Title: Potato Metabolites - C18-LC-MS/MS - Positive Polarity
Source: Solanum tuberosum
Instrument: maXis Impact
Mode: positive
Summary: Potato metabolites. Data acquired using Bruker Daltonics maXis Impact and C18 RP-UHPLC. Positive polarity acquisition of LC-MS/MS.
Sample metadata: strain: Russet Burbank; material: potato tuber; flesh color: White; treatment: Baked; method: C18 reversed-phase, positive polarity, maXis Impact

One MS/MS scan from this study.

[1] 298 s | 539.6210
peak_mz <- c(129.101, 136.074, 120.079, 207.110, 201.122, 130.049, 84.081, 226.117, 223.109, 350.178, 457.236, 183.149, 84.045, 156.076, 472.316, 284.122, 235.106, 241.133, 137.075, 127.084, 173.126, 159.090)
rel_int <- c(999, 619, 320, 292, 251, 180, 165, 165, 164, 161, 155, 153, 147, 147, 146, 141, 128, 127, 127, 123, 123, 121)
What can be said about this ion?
By mass alone: 84.081 C5H10N+, 84.045 C4H6NO+. Formula: undetermined. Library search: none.
